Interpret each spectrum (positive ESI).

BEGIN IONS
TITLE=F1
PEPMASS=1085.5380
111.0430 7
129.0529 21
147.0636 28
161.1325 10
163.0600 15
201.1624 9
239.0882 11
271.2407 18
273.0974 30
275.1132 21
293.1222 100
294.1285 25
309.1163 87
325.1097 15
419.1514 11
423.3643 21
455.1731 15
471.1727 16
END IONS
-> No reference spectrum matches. No confident formula. By mass alone: 161.1325 C12H17+. Observed at 4.6 min.

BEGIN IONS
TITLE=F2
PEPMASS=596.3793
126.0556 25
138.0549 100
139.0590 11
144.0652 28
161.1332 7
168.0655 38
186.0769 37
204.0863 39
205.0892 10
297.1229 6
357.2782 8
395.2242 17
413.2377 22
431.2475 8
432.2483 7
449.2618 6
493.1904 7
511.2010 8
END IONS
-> Tentatively CC(=O)NC1C(OC2CC3C4CCC(C(C)CCC(=O)O)C4(C)CCC3C3(C)CCC(O)CC23)OC(CO)C(O)C1O or a related isomer (C32H53NO9, [M+H]+). Class: Steroids and steroid derivatives. (p = 0.52). Observed at 4.9 min.
Peak assignments: 357.2782 = C24H37O2+; 204.0863 = C8H14NO5+; 186.0769 = C8H12NO4+; 168.0655 = C8H10NO3+; 161.1332 = C12H17+; 144.0652 = C6H10NO3+; 138.0549 = C7H8NO2+; 126.0556 = C6H8NO2+
Structure candidates for C32H53NO9 [M+H]+, most likely first: CC(=O)NC1C(OC2CC3C4CCC(C(C)CCC(=O)O)C4(C)CCC3C3(C)CCC(O)CC23)OC(CO)C(O)C1O, p=0.11; CC(=O)NC1C(OC2CCC3(C)C(C2)CC(O)C2C3CCC3(C)C(C(C)CCC(=O)O)CCC23)OC(CO)C(O)C1O, p=0.08; CC(=O)NC1C(OC2CC3CC(O)CCC3(C)C3CCC4(C)C(C(C)CCC(=O)O)CCC4C23)OC(CO)C(O)C1O, p=0.05; CC(=O)NC1C(OC2CCC3(C)C(CCC4C3CC(O)C3(C)C(C(C)CCC(=O)O)CCC43)C2)OC(CO)C(O)C1O, p=0.05; CC(=O)NC1C(OC2CCC3(C)C(C2)C(O)CC2C4CCC(C(C)CCC(=O)O)C4(C)CCC23)OC(CO)C(O)C1O, p=0.04; none of these, p=0.67

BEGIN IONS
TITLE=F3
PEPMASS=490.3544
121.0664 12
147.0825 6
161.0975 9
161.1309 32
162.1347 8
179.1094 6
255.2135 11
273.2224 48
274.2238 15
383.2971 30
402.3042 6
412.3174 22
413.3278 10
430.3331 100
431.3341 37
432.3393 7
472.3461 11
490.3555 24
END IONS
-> Ion formula probably C29H48NO5+. This scan alone may not settle the call. (p = 0.90). Observed at 4.9 min.
Peak assignments: 490.3555 = C29H48NO5+ precursor; 430.3331 = C27H44NO3+ (C2H4O2 lost); 413.3278 = C24H45O5+ (C5H3N lost); 273.2224 = C19H29O+

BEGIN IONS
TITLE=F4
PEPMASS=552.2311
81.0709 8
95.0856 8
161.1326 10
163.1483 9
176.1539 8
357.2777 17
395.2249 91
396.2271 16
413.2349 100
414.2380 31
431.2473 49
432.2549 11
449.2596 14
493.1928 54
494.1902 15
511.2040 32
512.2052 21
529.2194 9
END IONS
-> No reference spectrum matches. No confident formula. By mass alone: 163.1483 C12H19+, 161.1326 C12H17+, 95.0856 C7H11+. Observed at 5.0 min.

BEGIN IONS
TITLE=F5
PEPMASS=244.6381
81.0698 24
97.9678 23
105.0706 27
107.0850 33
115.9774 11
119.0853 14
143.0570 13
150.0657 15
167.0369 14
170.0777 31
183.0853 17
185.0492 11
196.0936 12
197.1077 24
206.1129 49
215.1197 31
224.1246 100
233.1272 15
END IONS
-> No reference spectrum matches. No confident formula. Observed at 5.5 min.

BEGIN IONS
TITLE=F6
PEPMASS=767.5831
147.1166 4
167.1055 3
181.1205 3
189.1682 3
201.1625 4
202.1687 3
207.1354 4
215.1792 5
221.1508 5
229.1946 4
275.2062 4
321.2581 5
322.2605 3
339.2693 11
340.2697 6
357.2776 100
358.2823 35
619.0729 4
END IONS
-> Ion formula probably C48H79O7+. Another ion of the same compound would help confirm this. (p = 0.77). Observed at 5.7 min.
Peak assignments: 357.2776 = C24H37O2+; 339.2693 = C24H35O+; 321.2581 = C24H33+; 215.1792 = C16H23+; 147.1166 = C11H15+

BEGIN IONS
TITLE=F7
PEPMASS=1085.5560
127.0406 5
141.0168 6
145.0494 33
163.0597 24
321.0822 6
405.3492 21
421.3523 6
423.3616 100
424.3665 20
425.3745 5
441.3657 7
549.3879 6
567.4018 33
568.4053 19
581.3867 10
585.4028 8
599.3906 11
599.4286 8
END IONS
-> Ion formula probably C54H85O22+. This spectrum alone may not be enough to confirm it. (p = 0.61). Observed at 5.7 min.
Peak assignments: 599.4286 = C37H59O6+; 423.3616 = C30H47O+; 421.3523 = C23H49O6+; 321.0822 = C12H17O10+; 163.0597 = C6H11O5+; 145.0494 = C6H9O4+
Structure candidates for C54H84O22 [M+H]+, most likely first: CC1=C(O)C(=O)CC(OC2CC(C)(C)CC3C4=CCC5C6(C)CCC(OC7OC(C(=O)O)C(O)C(O)C7OC7OC(CO)C(O)C(O)C7OC7OC(CO)C(O)C(O)C7O)C(C)(CO)C6CCC5(C)C4(C)CCC23C)O1, p=0.27; CC1=C(O)C(=O)CC(OC23CCC(C)(C)CC2C2=CCC4C5(C)CCC(OC6OC(C(=O)O)C(O)C(O)C6OC6OC(CO)C(O)C(O)C6OC6OC(CO)C(O)C(O)C6O)C(C)(CO)C5CCC4(C)C2(C)CC3C)O1, p=0.06; none of these, p=0.67

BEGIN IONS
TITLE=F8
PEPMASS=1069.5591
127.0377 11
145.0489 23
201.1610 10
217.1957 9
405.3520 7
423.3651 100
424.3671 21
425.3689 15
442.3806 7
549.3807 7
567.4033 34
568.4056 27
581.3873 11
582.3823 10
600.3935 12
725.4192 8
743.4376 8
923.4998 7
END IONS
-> Composition C54H85O21+; not identified further. Observed at 5.8 min.

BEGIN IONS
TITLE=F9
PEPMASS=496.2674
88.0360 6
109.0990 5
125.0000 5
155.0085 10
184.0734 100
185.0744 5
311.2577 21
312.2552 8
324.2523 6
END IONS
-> A weak lead: LPS 16:1, C22H42NO9P, [M+H]+. (p = 0.54). Observed at 6.2 min.
Peak assignments: 324.2523 = C19H34NO3+; 311.2577 = C19H35O3+; 184.0734 = C5H15NO4P+; 125.0000 = C2H6O4P+

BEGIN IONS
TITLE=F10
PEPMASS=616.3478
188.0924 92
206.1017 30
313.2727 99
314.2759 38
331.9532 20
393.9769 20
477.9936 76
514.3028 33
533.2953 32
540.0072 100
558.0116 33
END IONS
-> Ion C27H55NO12P+, likely [M+H]+ of C27H54NO12P; structure open. Observed at 6.4 min.

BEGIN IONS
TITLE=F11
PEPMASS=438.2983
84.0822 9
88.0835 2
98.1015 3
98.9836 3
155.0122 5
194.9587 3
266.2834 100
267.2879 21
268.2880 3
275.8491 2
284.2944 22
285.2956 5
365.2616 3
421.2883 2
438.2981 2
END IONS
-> Ion formula probably C21H45NO6P+. This spectrum alone may not be enough to confirm it. (p = 0.70). Observed at 6.8 min.
Peak assignments: 438.2981 = C21H45NO6P+ precursor; 284.2944 = C18H38NO+; 266.2834 = C18H36N+
Structure candidates for C21H44NO6P [M+H]+, most likely first: CCCCCCCCCCCCCCC=CNCCOP(=O)(O)OCC(O)CO (in silico), p=0.04; CCCCCCCCCCCCCCC=COCC(CO)OP(=O)(O)OCCN, p=0.03; none of these, p=0.93

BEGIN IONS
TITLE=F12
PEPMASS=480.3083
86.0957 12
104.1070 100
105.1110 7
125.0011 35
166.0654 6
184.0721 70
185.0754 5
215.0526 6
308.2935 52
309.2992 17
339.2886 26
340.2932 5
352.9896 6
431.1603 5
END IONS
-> Composition C23H47NO7P+; not identified further. This scan alone may not settle the call. Observed at 6.8 min.

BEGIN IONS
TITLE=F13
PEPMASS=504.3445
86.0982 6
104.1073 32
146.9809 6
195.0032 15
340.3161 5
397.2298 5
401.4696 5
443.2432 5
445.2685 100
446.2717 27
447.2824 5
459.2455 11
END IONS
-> A weak lead: LPC O-16:0, C24H52NO6P, [M+Na]+. (p = 0.60). Observed at 6.9 min.
Peak assignments: 445.2685 = C21H43NaO6P+ (C3H9N lost); 195.0032 = C3H9NaO6P+; 104.1073 = C5H14NO+

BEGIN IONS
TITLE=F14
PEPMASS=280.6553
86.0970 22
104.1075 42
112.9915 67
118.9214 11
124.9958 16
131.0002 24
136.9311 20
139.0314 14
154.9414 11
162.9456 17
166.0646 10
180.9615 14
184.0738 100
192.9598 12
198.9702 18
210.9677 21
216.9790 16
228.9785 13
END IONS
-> Likely inorganic or metal-containing ion. (p = 0.80). Observed at 6.9 min.

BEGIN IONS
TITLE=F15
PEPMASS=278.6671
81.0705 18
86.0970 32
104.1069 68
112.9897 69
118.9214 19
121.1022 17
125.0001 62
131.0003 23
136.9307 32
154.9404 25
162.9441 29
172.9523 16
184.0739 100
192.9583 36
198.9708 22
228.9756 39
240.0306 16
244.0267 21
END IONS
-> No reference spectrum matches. No confident formula. Observed at 6.9 min.

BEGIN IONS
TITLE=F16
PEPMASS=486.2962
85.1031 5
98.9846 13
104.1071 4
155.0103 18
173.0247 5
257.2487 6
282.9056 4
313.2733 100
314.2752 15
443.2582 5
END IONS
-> Likely the lipid LPE O-18:2 (C23H46NO6P, [M+Na]+). Another ion of the same compound would help confirm this. (p = 0.79). Observed at 7.0 min.
Peak assignments: 313.2733 = C19H37O3+; 257.2487 = C16H33O2+; 104.1071 = C5H14NO+

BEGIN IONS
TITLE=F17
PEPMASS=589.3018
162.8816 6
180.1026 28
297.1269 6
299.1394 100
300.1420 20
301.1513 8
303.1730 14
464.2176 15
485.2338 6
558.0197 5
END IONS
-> Tentatively C=CC1=C(C)C(Cc2[nH]c(Cc3[nH]c(C=C4NC(=O)C(C)=C4CC)c(C)c3CCC(=O)O)c(CCC(=O)O)c2C)NC1=O or a related isomer (C33H40N4O6, [M+H]+). Class: Tetrapyrroles and derivatives. (p = 0.51). Observed at 7.1 min.
Peak assignments: 464.2176 = C26H30N3O5+; 303.1730 = C20H21N3+•; 301.1513 = C12H21N4O5+; 299.1394 = C17H19N2O3+; 297.1269 = C22H17O+; 180.1026 = C10H14NO2+

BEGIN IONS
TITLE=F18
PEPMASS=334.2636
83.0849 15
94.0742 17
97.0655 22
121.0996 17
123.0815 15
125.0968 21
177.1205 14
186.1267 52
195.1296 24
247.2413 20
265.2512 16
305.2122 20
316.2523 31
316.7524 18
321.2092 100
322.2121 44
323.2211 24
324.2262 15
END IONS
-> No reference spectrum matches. No confident formula. Neutral losses: H2O to 316.2523. By mass alone: 125.0968 C8H13O+, 97.0655 C6H9O+, 83.0849 C6H11+. Observed at 8.6 min.

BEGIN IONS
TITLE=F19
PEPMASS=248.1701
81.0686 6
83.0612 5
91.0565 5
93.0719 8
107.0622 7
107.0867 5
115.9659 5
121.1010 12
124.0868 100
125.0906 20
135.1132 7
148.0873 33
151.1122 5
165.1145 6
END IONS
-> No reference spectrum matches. No confident formula. By mass alone: 135.1132 C5H15N2O2+. Observed at 8.6 min.

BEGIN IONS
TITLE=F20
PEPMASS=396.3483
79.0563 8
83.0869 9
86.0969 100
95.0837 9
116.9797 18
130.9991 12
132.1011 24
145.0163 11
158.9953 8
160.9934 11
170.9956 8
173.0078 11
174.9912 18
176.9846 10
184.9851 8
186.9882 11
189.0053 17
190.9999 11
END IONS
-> Likely the lipid FA 18:1 amide of leucine (C24H45NO3, [M+H]+). (p = 0.76). Observed at 8.9 min.
Peak assignments: 132.1011 = C6H14NO2+; 86.0969 = C5H12N+

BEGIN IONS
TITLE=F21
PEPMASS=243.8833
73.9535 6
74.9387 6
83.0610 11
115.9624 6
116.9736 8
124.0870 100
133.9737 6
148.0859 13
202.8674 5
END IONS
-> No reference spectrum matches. No confident formula. Observed at 11.1 min.

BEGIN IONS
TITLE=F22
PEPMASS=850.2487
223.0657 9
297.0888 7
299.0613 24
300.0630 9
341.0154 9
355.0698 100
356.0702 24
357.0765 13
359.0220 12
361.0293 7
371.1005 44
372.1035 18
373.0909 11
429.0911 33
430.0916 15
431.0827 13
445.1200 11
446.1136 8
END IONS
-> Likely siloxane background ion. This scan alone may not settle the call. (p = 0.93). Observed at 11.4 min.

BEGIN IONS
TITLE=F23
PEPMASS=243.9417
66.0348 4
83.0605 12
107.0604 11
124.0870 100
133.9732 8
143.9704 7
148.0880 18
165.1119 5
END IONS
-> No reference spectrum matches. No confident formula. Observed at 12.1 min.

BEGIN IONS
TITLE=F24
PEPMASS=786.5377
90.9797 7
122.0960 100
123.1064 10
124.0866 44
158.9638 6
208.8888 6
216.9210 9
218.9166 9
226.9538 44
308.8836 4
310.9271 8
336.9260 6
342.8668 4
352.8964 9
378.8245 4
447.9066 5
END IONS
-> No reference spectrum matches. No confident formula. By mass alone: 124.0866 C6H10N3+, 122.0960 C8H12N+. Observed at 13.1 min.

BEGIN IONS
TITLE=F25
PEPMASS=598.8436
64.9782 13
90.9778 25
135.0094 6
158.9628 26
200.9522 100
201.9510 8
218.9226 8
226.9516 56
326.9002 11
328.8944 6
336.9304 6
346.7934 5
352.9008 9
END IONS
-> Likely inorganic or metal-containing ion. (p = 0.80). Observed at 13.1 min.

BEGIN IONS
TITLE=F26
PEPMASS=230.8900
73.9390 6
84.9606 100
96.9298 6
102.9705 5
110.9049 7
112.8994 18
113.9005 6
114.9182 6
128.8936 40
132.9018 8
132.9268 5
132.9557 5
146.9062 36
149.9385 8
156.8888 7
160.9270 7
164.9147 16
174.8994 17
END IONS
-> Likely inorganic or metal-containing ion. This scan alone may not settle the call. (p = 0.78). Observed at 13.4 min.

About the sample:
Sample origin: Homo sapiens
Instrument: maXis
Run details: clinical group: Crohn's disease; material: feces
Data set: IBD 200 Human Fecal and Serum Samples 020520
